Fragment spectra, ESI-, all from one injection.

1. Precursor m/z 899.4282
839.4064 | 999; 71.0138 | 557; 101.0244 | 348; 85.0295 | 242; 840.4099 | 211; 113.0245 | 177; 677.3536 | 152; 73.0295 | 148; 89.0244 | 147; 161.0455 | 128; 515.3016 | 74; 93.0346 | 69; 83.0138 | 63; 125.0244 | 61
Likely COC1CC(OC2CCC3(C)C(CCC45CCC(C6=CC(=O)OC6)C(C)(CCC43)C5=O)C2)OC(C)C1OC1OC(COC2OC(CO)C(O)C(O)C2O)C(O)C(O)C1O or a close isomer (C42H64O17, [M+CH3COO]-). Estimated probability 0.78. Energy setting: 27.5.
Fragment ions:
  839.4064 C42H63O17- (C2H4O2 lost)
  677.3536 C36H53O12-
  515.3016 C30H43O7-
  161.0455 C6H9O5-
  125.0244 C6H5O3-
  113.0245 C5H5O3-
  101.0244 C4H5O3-
  93.0346 C6H5O-
  89.0244 C3H5O3-
  85.0295 C4H5O2-
  83.0138 C4H3O2-
  73.0295 C3H5O2-
  71.0138 C3H3O2-

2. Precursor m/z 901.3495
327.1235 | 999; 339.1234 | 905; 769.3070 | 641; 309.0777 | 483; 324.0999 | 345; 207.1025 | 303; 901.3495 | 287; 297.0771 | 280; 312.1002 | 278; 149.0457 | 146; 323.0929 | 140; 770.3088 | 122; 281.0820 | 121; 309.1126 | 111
Neutral losses: C5H8O4 to 769.3070. Energy setting: 27.5.

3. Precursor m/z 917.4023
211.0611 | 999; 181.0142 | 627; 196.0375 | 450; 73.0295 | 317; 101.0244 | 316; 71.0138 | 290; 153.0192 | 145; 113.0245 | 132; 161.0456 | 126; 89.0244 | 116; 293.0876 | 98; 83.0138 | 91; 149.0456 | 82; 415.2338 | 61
Tentative composition C43H65O21-. Estimated probability 0.59. Energy setting: 27.5.
Fragment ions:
  415.2338 C21H35O8-
  293.0876 C11H17O9-
  211.0611 C10H11O5-
  196.0375 C9H8O5-•
  181.0142 C8H5O5-
  161.0456 C6H9O5-
  153.0192 C7H5O4-
  149.0456 C5H9O5-
  113.0245 C5H5O3-
  101.0244 C4H5O3-
  89.0244 C3H5O3-
  83.0138 C4H3O2-
  73.0295 C3H5O2-
  71.0138 C3H3O2-
Chance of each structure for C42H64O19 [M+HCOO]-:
  0.10 k-Strophanthoside, COC1CC(OC2CCC3(C=O)C4CCC5(C)C(C6=CC(=O)OC6)CCC5(O)C4CCC3(O)C2)OC(C)C1OC1OC(COC2OC(CO)C(O)C(O)C2O)C(O)C(O)C1O
  0.90 something else

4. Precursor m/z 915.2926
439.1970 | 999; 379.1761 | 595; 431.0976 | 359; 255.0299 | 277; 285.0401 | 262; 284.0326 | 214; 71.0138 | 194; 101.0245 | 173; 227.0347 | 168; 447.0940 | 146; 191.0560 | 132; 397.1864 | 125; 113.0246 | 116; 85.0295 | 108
Tentative composition C44H51O21-. Estimated probability 0.57. Energy setting: 27.5.
Fragment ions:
  447.0940 C21H19O11-
  439.1970 C22H31O9-
  379.1761 C20H27O7-
  284.0326 C15H8O6-•
  227.0347 C13H7O4-
  191.0560 C7H11O6-
  113.0246 C5H5O3-
  101.0245 C4H5O3-
  85.0295 C4H5O2-
  71.0138 C3H3O2-

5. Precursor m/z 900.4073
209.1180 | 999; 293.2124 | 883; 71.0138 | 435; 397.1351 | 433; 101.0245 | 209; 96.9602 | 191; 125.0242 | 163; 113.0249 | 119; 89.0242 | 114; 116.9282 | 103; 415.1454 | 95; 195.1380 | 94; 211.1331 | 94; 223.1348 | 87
Low-mass fragments fit 113.0249 C5H5O3-, 101.0245 C4H5O3-, 89.0242 C3H5O3-, 71.0138 C3H3O2-. Energy setting: 27.5.

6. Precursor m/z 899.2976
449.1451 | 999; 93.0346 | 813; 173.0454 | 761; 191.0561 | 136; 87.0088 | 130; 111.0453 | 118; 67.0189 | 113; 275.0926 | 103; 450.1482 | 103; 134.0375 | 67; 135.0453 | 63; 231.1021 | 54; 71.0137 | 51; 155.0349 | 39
Tentative composition C44H51O20-. Estimated probability 0.84. Energy setting: 27.5.
Fragment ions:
  449.1451 C22H25O10-
  275.0926 C15H15O5-
  191.0561 C7H11O6-
  173.0454 C7H9O5-
  135.0453 C8H7O2-
  111.0453 C6H7O2-
  93.0346 C6H5O-
  87.0088 C3H3O3-
  71.0137 C3H3O2-
  67.0189 C4H3O-

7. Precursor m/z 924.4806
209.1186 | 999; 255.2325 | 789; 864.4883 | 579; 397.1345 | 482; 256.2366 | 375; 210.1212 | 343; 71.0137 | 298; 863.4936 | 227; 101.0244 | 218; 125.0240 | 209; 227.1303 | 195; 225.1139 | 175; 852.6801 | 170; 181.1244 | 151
Low-mass fragments fit 101.0244 C4H5O3-, 71.0137 C3H3O2-. Energy setting: 27.5.

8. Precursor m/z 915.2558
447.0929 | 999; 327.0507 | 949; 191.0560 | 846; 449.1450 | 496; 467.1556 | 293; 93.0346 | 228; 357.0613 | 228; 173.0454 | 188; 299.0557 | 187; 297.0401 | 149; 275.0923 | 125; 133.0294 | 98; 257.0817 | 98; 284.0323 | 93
Low-mass fragments fit 93.0346 C6H5O-. Often a marker: 93.0346 (phenolate); isomers are possible. Energy setting: 27.5.

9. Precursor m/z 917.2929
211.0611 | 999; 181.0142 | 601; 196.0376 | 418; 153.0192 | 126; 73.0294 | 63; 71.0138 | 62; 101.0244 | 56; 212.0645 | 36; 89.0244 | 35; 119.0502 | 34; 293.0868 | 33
Low-mass fragments fit 101.0244 C4H5O3-, 73.0294 C3H5O2-, 71.0138 C3H3O2-. Energy setting: 27.5.

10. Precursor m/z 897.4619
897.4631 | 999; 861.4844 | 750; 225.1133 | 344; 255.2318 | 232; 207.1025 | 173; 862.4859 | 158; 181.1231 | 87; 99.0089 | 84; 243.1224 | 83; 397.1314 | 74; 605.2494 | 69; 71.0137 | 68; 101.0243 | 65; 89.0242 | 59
Low-mass fragments fit 101.0243 C4H5O3-, 99.0089 C4H3O3-, 89.0242 C3H5O3-, 71.0137 C3H3O2-. Energy setting: 27.5.

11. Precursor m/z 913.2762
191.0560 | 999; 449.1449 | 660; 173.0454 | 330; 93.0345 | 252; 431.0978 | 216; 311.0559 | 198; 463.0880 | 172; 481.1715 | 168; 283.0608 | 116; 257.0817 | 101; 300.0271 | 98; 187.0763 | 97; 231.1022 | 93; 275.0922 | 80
Low-mass fragments fit 93.0345 C6H5O-. Often a marker: 93.0345 (phenolate); isomers are possible. Energy setting: 27.5.

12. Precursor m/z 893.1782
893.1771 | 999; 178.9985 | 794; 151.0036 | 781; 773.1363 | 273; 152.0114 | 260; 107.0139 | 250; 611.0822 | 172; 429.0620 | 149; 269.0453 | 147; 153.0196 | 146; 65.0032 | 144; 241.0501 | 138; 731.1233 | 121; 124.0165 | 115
Tentative composition C42H37O22-. Estimated probability 0.57. Energy setting: 27.5.
Fragment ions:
  893.1771 C42H37O22- (precursor)
  773.1363 C38H29O18-
  429.0620 C24H13O8-
  269.0453 C15H9O5-
  153.0196 C7H5O4-
  152.0114 C7H4O4-•
  124.0165 C6H4O3-•
  65.0032 C4HO-

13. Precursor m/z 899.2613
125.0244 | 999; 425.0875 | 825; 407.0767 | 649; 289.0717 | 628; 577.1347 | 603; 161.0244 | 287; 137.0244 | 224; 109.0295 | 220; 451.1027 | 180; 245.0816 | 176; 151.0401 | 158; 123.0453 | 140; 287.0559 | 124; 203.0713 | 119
Tentative composition C43H47O21-. Estimated probability 0.59. Energy setting: 27.5.
Fragment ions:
  577.1347 C30H25O12-
  425.0875 C22H17O9-
  289.0717 C15H13O6-
  287.0559 C15H11O6-
  245.0816 C14H13O4-
  203.0713 C12H11O3-
  161.0244 C9H5O3-
  151.0401 C8H7O3-
  137.0244 C7H5O3-
  125.0244 C6H5O3-
  123.0453 C7H7O2-
  109.0295 C6H5O2-

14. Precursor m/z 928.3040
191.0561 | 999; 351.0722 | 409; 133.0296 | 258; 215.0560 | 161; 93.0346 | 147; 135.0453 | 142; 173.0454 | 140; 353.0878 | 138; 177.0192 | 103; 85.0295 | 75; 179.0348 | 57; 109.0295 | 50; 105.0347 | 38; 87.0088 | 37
Low-mass fragments fit 93.0346 C6H5O-, 85.0295 C4H5O2-. Energy setting: 27.5.

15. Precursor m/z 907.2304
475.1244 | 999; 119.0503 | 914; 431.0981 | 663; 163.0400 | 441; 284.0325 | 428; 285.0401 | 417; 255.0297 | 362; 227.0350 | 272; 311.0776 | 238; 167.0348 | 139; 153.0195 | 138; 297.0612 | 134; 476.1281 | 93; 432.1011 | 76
Tentative composition C44H43O21-. Estimated probability 0.59. Energy setting: 27.5.
Fragment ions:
  475.1244 C23H23O11-
  431.0981 C21H19O10-
  311.0776 C14H15O8-
  284.0325 C15H8O6-•
  227.0350 C13H7O4-
  167.0348 C8H7O4-
  163.0400 C9H7O3-
  153.0195 C7H5O4-
  119.0503 C8H7O-

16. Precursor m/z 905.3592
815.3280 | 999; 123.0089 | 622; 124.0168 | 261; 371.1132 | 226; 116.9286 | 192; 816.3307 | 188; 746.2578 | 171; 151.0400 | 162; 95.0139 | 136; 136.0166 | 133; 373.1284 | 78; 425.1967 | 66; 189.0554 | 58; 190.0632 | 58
Low-mass fragments fit 151.0400 C8H7O3-, 95.0139 C5H3O2-. Energy setting: 27.5.

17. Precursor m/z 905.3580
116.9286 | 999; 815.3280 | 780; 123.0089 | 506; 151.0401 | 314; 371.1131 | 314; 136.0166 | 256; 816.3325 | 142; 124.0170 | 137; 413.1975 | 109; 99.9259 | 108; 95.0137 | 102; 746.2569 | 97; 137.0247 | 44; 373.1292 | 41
Low-mass fragments fit 151.0401 C8H7O3-, 95.0137 C5H3O2-. Energy setting: 27.5.

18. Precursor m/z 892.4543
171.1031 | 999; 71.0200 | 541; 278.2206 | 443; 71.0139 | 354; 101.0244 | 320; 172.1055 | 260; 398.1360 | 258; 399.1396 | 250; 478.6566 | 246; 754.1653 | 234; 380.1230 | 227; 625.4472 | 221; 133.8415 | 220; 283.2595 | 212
Low-mass fragments fit 171.1031 C9H15O3-, 101.0244 C4H5O3-, 71.0139 C3H3O2-. Energy setting: 27.5.

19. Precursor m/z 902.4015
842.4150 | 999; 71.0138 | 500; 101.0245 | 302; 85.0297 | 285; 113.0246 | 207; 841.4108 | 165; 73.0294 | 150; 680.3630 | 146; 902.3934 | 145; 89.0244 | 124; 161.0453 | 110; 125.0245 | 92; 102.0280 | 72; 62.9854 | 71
Low-mass fragments fit 125.0245 C6H5O3-, 113.0246 C5H5O3-, 101.0245 C4H5O3-, 89.0244 C3H5O3-, 85.0297 C4H5O2-, 73.0294 C3H5O2-, 71.0138 C3H3O2-. Often a marker: 113.0246 (hexuronic acid or hexose fragment); isomers are possible. Energy setting: 27.5.

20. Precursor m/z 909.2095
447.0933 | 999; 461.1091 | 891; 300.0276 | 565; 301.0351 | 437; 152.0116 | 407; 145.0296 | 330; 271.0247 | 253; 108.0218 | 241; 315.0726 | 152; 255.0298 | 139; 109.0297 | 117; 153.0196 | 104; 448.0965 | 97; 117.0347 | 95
Tentative composition C43H41O22-. Estimated probability 0.63. Energy setting: 27.5.
Fragment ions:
  461.1091 C22H21O11-
  447.0933 C21H19O11-
  315.0726 C13H15O9-
  301.0351 C15H9O7-
  300.0276 C15H8O7-•
  153.0196 C7H5O4-
  152.0116 C7H4O4-•
  145.0296 C9H5O2-
  117.0347 C8H5O-
  109.0297 C6H5O2-
  108.0218 C6H4O2-•

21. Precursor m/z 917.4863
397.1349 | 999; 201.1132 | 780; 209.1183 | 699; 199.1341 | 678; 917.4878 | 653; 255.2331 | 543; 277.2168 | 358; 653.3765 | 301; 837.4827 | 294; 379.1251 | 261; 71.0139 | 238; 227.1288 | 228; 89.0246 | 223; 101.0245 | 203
Low-mass fragments fit 101.0245 C4H5O3-, 89.0246 C3H5O3-, 71.0139 C3H3O2-. Often a marker: 89.0246 (lactate); isomers are possible. Energy setting: 27.5.

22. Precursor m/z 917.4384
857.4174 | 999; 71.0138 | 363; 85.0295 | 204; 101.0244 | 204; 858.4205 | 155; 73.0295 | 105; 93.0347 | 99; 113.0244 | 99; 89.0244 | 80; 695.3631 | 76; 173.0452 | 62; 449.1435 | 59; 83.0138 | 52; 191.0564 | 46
Likely COC1CC(OC2CCC3(C)C(CCC4C3CCC3(C)C(C5=CC(=O)OC5)C(O)CC43O)C2)OC(C)C1OC1OC(COC2OC(CO)C(O)C(O)C2O)C(O)C(O)C1O or a close isomer (C42H66O18, [M+CH3COO]-). Estimated probability 0.76. Energy setting: 27.5.
Fragment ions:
  857.4174 C42H65O18- (C2H4O2 lost)
  191.0564 C7H11O6-
  173.0452 C7H9O5-
  113.0244 C5H5O3-
  101.0244 C4H5O3-
  93.0347 C6H5O-
  89.0244 C3H5O3-
  85.0295 C4H5O2-
  83.0138 C4H3O2-
  73.0295 C3H5O2-
  71.0138 C3H3O2-

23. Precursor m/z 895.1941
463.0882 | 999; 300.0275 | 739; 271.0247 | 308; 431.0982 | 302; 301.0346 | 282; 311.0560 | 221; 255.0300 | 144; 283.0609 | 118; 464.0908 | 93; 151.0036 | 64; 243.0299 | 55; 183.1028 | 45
Tentative composition C42H39O22-. Likely class: Flavonoids. Estimated probability 0.78. Energy setting: 27.5.
Fragment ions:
  463.0882 C21H19O12-
  431.0982 C21H19O10-
  311.0560 C17H11O6-
  300.0275 C15H8O7-•
  243.0299 C13H7O5-
  183.1028 C10H15O3-

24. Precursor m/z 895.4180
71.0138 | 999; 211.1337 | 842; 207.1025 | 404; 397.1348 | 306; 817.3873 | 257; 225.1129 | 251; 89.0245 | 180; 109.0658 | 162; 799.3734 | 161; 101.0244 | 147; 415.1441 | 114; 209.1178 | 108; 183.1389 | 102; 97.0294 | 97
Low-mass fragments fit 109.0658 C7H9O-, 101.0244 C4H5O3-, 97.0294 C5H5O2-, 89.0245 C3H5O3-, 71.0138 C3H3O2-. Often a marker: 89.0245 (lactate); isomers are possible. Energy setting: 27.5.

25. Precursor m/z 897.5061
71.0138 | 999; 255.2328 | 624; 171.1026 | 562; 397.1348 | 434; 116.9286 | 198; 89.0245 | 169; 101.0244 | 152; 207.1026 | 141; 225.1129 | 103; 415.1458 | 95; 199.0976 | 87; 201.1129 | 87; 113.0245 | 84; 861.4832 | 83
C43H77O19-; most likely C43H78O19 as [M-H]-. No structure assigned. Estimated probability 0.80. Energy setting: 27.5.
Fragment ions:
  415.1458 C15H27O13-
  397.1348 C15H25O12-
  255.2328 C16H31O2-
  225.1129 C12H17O4-
  207.1026 C12H15O3-
  201.1129 C10H17O4-
  199.0976 C10H15O4-
  171.1026 C9H15O3-
  113.0245 C5H5O3-
  101.0244 C4H5O3-
  89.0245 C3H5O3-
  71.0138 C3H3O2-

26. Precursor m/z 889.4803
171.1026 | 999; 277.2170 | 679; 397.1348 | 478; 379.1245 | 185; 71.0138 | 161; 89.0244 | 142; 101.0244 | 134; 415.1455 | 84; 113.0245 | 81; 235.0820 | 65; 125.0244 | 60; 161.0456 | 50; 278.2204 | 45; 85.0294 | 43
Tentative composition C44H73O18-. Estimated probability 0.64. Energy setting: 27.5.
Fragment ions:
  415.1455 C15H27O13-
  397.1348 C15H25O12-
  379.1245 C15H23O11-
  277.2170 C18H29O2-
  235.0820 C9H15O7-
  171.1026 C9H15O3-
  161.0456 C6H9O5-
  125.0244 C6H5O3-
  113.0245 C5H5O3-
  101.0244 C4H5O3-
  89.0244 C3H5O3-
  85.0294 C4H5O2-
  71.0138 C3H3O2-

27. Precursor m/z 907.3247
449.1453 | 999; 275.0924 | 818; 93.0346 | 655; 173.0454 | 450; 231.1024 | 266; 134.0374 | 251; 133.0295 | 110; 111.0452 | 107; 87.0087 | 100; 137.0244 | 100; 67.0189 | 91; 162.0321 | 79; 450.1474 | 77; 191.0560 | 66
Low-mass fragments fit 137.0244 C7H5O3-, 111.0452 C6H7O2-, 93.0346 C6H5O-, 87.0087 C3H3O3-, 67.0189 C4H3O-. Often a marker: 93.0346 (phenolate); isomers are possible. Energy setting: 27.5.

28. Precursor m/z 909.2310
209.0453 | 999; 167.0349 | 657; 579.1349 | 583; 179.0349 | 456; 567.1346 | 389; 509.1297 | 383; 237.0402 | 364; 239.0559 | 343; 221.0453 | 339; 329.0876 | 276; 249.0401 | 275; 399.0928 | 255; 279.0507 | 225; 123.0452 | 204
Tentative composition C40H45O24-. Estimated probability 0.60. Energy setting: 27.5.
Fragment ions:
  509.1297 C23H25O13-
  329.0876 C14H17O9-
  239.0559 C11H11O6-
  237.0402 C11H9O6-
  221.0453 C11H9O5-
  209.0453 C10H9O5-
  179.0349 C9H7O4-
  167.0349 C8H7O4-
  123.0452 C7H7O2-

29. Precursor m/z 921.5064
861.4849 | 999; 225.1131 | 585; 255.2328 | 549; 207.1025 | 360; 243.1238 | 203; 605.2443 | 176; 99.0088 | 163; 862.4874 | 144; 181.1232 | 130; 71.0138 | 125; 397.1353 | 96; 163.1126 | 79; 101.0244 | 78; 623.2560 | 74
Tentative composition C45H77O19-. Estimated probability 0.59. Energy setting: 27.5.
Fragment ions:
  861.4849 C43H73O17- (C2H4O2 lost)
  623.2560 C27H43O16-
  397.1353 C15H25O12-
  255.2328 C16H31O2-
  243.1238 C12H19O5-
  225.1131 C12H17O4-
  207.1025 C12H15O3-
  181.1232 C11H17O2-
  163.1126 C11H15O-
  101.0244 C4H5O3-
  99.0088 C4H3O3-
  71.0138 C3H3O2-

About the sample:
Source given for the study: Zanthoxylum armatum
MS platform: Q Exactive
Dataset: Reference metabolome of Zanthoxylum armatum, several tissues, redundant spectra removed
